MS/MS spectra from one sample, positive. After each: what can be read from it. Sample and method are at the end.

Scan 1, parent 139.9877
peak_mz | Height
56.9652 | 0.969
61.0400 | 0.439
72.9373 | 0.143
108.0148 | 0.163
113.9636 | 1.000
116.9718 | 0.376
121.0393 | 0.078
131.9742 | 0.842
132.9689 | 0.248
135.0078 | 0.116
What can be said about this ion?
Likely inorganic or metal-containing ion. This scan alone may not settle the call. Confidence 0.78. Observed at 344 s.

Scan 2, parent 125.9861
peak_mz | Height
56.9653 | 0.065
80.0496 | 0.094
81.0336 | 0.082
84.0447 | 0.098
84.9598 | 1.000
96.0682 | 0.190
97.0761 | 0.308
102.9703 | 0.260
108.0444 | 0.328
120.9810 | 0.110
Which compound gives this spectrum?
Unassigned. Observed at 329 s.

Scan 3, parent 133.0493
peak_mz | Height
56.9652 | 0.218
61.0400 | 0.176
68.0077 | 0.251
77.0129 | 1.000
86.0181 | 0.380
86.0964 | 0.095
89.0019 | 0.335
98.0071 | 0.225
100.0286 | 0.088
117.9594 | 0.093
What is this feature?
Ion formula probably C5H9O4+. The call may need more than this one scan. Much of the strong signal is not assigned to this ion. Observed at 349 s.

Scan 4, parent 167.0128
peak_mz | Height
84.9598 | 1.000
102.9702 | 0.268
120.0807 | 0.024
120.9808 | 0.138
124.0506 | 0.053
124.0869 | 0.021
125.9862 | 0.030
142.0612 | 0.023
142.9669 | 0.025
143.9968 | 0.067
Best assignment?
Likely inorganic or metal-containing ion. Confidence 0.80. Observed at 327 s.

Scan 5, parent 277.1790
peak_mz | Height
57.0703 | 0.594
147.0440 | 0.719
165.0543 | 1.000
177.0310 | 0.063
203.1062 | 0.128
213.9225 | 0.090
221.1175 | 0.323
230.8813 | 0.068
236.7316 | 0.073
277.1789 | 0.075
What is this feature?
Likely 3,5-Di-tert-butyl-4-hydroxycinnamic acid, (E)-, CC(C)(C)c1cc(C=CC(=O)O)cc(C(C)(C)C)c1O (C17H24O3, [M+H]+). Class: Cinnamic acids and derivatives. Confidence 0.71. Observed at 356 s.
Annotated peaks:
- 277.1789 precursor
- 221.1175 C13H17O3+
- 203.1062 C13H15O2+
- 165.0543 C9H9O3+
- 147.0440 C9H7O2+ coumaroyl acylium
- 57.0703 C4H9+
Candidates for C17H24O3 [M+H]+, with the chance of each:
- 3,5-Di-tert-butyl-4-hydroxycinnamic acid, (E)-, CC(C)(C)c1cc(C=CC(=O)O)cc(C(C)(C)C)c1O: 71%
- 6,8-ditert-butyl-2-hydroxy-2,3-dihydrochromen-4-one, CC(C)(C)c1cc2c(c(C(C)(C)C)c1)OC(O)CC2=O: 4%
- none of these: 25%

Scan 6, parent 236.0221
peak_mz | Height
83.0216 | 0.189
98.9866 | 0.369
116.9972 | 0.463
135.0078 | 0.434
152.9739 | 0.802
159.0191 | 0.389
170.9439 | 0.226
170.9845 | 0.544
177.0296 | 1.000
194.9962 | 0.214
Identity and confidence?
Likely calcium adduct ion: CaC7H8N4O3+. Confidence 0.57. Observed at 339 s.

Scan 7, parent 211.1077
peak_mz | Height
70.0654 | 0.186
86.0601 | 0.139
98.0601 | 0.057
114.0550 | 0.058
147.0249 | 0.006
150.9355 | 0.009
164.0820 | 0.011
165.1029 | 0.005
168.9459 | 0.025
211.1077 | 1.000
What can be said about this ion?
Tentatively Cyclic-Pro-hyp, O=C1C2CC(O)CN2C(=O)C2CCCN12 or a related isomer (C10H14N2O3, [M+H]+). Confidence 0.61. Observed at 337 s.
Annotated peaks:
- 211.1077 precursor
- 114.0550 C5H8NO2+
- 98.0601 C5H8NO+
- 86.0601 C4H8NO+
- 70.0654 C4H8N+
Candidates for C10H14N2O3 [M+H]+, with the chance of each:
- Cyclic-Pro-hyp, O=C1C2CC(O)CN2C(=O)C2CCCN12: 61%
- none of these: 39%

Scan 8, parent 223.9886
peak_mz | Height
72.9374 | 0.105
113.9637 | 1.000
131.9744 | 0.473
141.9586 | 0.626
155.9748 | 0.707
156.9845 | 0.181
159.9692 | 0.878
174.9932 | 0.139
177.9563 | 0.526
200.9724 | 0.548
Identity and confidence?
Likely inorganic or metal-containing ion. Confidence 0.80. Observed at 330 s.

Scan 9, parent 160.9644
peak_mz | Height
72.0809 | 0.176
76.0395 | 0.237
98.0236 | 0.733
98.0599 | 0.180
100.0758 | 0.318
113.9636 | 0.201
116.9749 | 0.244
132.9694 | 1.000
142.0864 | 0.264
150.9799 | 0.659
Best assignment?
Losses from the precursor: CO to 132.9694, CO2 to 116.9749. Observed at 338 s.

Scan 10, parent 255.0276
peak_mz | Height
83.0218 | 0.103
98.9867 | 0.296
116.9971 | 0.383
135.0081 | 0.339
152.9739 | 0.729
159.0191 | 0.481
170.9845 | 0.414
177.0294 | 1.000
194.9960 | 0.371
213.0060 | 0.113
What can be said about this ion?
Candidate ion formulas, none certain: C9H8ClN4O3+ (73% of fragment height). Observed at 341 s.

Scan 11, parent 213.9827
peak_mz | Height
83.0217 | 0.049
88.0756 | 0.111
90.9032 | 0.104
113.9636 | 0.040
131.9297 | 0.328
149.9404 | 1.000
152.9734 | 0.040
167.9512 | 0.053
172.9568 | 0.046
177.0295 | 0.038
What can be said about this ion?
Likely inorganic or metal-containing ion. Confidence 0.80. Observed at 326 s.

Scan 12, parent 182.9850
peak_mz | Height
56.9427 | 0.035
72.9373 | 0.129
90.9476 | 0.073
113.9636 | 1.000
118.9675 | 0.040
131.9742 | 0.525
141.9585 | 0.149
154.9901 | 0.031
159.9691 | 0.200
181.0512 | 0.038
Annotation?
Likely inorganic or metal-containing ion. Confidence 0.80. Observed at 356 s.

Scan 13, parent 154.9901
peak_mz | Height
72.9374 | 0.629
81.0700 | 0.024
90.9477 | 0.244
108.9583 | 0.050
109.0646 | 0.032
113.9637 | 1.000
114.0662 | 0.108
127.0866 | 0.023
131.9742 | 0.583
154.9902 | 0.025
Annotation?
Likely inorganic or metal-containing ion. Confidence 0.80. Observed at 332 s.

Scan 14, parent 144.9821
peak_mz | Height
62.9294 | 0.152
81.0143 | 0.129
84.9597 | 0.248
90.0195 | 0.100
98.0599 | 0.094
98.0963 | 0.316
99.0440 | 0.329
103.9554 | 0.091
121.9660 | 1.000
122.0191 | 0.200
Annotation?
Likely inorganic or metal-containing ion. This scan alone may not settle the call. Confidence 0.78. Observed at 344 s.

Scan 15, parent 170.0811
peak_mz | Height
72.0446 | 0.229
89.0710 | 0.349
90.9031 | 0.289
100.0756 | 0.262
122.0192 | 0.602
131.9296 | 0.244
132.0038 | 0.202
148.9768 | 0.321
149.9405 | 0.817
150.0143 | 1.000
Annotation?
Ion formula C8H12NO3+; adduct and structure open. This scan alone may not settle the call. Much of the strong signal is not assigned to this ion. Observed at 331 s.

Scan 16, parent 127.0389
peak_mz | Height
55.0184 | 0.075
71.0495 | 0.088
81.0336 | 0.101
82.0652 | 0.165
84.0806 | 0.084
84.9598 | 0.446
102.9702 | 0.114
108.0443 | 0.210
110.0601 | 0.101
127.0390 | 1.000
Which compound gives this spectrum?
Losses from the precursor: CH2O2 to 81.0336. By mass alone: 81.0336 C5H5O+, 71.0495 C4H7O+, 55.0184 C3H3O+. Observed at 338 s.

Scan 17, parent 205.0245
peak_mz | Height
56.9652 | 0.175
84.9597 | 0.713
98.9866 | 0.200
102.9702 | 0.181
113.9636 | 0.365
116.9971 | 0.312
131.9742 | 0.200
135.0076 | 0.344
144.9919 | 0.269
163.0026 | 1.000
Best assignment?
Likely inorganic or metal-containing ion. Confidence 0.80. Observed at 352 s.

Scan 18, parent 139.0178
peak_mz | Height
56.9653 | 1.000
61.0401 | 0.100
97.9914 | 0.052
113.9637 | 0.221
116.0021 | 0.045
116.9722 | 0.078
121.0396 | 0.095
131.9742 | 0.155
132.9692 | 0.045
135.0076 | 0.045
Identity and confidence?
Likely inorganic or metal-containing ion. This scan alone may not settle the call. Confidence 0.78. Observed at 327 s.

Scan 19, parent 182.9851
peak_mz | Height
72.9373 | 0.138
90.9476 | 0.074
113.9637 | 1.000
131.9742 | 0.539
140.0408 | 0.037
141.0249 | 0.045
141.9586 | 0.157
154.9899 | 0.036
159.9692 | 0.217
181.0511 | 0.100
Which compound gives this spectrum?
Likely inorganic or metal-containing ion. Confidence 0.80. Observed at 325 s.

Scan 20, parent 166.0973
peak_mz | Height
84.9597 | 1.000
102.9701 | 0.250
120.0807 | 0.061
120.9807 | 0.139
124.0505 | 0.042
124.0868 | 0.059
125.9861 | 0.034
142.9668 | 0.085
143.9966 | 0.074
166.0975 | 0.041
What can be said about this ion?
Ion formula probably C8H12N3O+. This scan alone may not settle the call. Much of the strong signal is not assigned to this ion. Observed at 348 s.

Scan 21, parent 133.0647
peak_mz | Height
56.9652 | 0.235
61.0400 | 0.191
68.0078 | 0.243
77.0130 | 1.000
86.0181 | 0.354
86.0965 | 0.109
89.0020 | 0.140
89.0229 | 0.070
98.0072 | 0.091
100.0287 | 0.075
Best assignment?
By mass alone: 86.0965 C5H12N+. Observed at 323 s.

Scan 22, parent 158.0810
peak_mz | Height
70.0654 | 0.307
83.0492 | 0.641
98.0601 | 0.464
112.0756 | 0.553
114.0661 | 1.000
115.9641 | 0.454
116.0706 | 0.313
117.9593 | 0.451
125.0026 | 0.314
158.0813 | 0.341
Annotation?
Likely formula C7H11NO3 ([M+H]+, ion C7H12NO3+). Observed at 357 s.

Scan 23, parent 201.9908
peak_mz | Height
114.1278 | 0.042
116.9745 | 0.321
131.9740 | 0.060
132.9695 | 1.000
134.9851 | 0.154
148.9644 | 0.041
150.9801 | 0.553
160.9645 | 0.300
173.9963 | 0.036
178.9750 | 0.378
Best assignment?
Likely inorganic or metal-containing ion. Confidence 0.80. Observed at 339 s.

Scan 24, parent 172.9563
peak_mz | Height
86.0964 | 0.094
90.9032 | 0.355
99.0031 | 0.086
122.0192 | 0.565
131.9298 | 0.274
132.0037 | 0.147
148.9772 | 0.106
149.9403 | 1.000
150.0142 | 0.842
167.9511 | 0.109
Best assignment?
Likely iron adduct ion: FeC4H6N2Cl+. Confidence 0.91. Observed at 354 s.

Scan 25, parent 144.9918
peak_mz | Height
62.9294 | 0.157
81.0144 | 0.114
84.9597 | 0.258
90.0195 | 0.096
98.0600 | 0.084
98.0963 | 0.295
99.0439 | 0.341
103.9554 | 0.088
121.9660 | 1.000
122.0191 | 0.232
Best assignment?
No annotation. Observed at 343 s.

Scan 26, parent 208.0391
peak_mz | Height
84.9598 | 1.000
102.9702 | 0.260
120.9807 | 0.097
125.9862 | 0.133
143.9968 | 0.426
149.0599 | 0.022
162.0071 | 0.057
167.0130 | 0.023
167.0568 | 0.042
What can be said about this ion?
Likely calcium adduct ion: CaC7H10N3O2+. Confidence 0.80. Observed at 331 s.

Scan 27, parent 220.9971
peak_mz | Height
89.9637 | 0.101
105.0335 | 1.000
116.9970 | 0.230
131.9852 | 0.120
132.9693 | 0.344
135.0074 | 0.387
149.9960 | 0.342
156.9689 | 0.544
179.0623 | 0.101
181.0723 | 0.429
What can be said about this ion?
Likely iron adduct ion: FeC3H9N4O4+. This scan alone may not settle the call. Confidence 0.81. Observed at 323 s.

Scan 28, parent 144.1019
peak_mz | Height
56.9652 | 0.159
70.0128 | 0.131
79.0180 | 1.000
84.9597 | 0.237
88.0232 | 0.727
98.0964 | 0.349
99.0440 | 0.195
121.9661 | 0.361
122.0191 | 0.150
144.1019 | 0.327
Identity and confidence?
Ion formula C7H14NO2+; adduct and structure open. Observed at 335 s.

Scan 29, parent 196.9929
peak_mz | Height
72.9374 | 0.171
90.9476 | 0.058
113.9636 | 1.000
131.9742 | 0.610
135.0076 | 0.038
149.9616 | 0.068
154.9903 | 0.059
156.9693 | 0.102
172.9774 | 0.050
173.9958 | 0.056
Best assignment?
Likely inorganic or metal-containing ion. Confidence 0.80. Observed at 345 s.

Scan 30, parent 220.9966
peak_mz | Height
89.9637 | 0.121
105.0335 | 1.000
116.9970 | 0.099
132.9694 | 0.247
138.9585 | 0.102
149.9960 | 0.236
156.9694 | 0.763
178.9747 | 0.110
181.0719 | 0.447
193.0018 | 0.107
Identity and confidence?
Losses from the precursor: CO to 193.0018. Observed at 354 s.

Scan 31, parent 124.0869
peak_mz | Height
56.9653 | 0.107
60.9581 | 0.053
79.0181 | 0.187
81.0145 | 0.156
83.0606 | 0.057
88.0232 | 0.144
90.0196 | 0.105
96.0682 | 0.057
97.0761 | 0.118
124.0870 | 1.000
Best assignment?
Ion formula C6H10N3+; adduct and structure open. Observed at 337 s.

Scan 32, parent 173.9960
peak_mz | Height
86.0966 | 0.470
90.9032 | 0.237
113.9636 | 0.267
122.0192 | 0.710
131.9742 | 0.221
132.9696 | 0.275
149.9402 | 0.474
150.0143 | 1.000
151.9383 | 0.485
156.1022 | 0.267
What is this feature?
Unassigned. Observed at 333 s.

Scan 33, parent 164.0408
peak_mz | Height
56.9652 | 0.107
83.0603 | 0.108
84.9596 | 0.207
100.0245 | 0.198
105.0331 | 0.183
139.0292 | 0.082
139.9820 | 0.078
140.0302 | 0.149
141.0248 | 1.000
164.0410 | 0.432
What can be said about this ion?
Losses from the precursor: CH2O2 + H2O to 100.0245. Observed at 345 s.

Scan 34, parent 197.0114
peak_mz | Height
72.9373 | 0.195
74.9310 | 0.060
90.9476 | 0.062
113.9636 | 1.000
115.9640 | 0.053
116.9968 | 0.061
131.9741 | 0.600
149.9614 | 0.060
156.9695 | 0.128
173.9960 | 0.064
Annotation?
Likely inorganic or metal-containing ion. Confidence 0.80. Observed at 341 s.

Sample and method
Mass spectrometer: Q Exactive
Sample: method: C18 RP-UHPLC, positive mode, Q Exactive; run type: blank
Data set: IIN - Seed Urine Data
MassIVE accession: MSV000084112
